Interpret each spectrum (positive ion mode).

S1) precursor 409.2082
84.0801 268 C5H10N+
103.0536 75 C8H7+
120.0802 999 C8H10N+
121.0856 88
129.1019 486 C6H13N2O+
130.0849 513 C6H12NO2+
131.0898 54
147.1121 371 C6H15N2O2+
163.0602 93
164.1051 65
166.0852 145 C9H12NO2+
200.0938 56
209.0921 65 C10H13N2O3+
217.0981 65
226.1181 96 C10H16N3O3+
235.1077 92 C12H15N2O3+
244.1268 62 C10H18N3O4+
245.1121 103 C10H17N2O5+
262.1386 617 C10H20N3O5+
263.1423 52
325.1369 120 C15H21N2O6+ (C4H8N2 lost)
409.2078 167 C19H29N4O6+ (precursor)
Assignment: [M+H]+ of C19H28N4O6; a weak lead is phenylalanylaspartyllysine, NCCCCC(NC(=O)C(CC(=O)O)NC(=O)C(N)Cc1ccccc1)C(=O)O or something close to it. Confidence 0.63. Eluted at 0.5 min.
Ranked candidates for C19H28N4O6 [M+H]+: 0.63 phenylalanylaspartyllysine, NCCCCC(NC(=O)C(CC(=O)O)NC(=O)C(N)Cc1ccccc1)C(=O)O; 0.37 none of these

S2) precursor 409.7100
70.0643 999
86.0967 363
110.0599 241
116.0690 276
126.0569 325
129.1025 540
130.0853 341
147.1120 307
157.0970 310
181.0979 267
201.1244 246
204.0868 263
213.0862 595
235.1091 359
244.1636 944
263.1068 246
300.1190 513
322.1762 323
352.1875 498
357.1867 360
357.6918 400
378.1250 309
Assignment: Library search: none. No formula scored well. Small ions: 147.1120 C6H15N2O2+, 129.1025 C6H13N2O+, 86.0967 C5H12N+, 70.0643 C4H8N+. Eluted at 2.2 min.

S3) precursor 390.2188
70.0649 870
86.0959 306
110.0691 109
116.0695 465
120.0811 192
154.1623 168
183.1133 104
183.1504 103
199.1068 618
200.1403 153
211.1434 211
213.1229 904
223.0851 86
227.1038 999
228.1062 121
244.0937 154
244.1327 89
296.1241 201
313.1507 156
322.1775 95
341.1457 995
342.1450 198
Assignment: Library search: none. No formula scored well. Small ions: 120.0811 C8H10N+, 116.0695 C5H10NO2+, 86.0959 C5H12N+, 70.0649 C4H8N+. Eluted at 3.1 min.

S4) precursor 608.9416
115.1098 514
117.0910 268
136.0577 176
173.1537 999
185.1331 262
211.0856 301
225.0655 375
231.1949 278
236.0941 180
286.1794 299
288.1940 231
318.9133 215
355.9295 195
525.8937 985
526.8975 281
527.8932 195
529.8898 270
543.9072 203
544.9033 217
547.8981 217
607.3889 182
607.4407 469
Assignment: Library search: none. No formula scored well. Small ions: 173.1537 C10H21O2+, 117.0910 C6H13O2+. Eluted at 10.0 min.

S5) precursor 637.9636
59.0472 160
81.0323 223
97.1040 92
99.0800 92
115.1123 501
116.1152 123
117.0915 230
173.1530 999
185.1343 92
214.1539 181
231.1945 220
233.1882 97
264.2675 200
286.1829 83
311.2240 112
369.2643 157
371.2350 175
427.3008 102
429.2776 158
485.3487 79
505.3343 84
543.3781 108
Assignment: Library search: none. No formula scored well. Small ions: 117.0915 C6H13O2+, 115.1123 C7H15O+. Eluted at 10.3 min.

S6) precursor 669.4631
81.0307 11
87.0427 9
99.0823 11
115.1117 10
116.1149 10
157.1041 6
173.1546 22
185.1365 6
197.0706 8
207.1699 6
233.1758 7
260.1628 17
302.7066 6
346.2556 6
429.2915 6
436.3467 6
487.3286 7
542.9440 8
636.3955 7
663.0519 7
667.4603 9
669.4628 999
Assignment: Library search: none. No formula scored well. Small ions: 115.1117 C7H15O+, 87.0427 C4H7O2+. Eluted at 10.4 min.

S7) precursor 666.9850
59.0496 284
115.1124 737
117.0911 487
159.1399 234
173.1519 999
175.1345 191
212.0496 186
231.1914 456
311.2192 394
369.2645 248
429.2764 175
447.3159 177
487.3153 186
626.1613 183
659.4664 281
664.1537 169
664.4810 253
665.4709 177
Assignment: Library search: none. No formula scored well. Small ions: 117.0911 C6H13O2+, 115.1124 C7H15O+, 59.0496 C3H7O+. Eluted at 10.5 min.

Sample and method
Organism or sample type: Pseudomonas aeruginosa
Mass spectrometer: impact
Study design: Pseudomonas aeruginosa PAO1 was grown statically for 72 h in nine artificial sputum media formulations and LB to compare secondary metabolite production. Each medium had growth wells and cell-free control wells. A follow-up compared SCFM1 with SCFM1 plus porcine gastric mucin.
Porcine gastric mucin % w/v: 1
Strain: PAO1
Time: 72 h
Medium: ASMDM artificial sputum medium
Setting: static 24-well plate, 37 C
Title: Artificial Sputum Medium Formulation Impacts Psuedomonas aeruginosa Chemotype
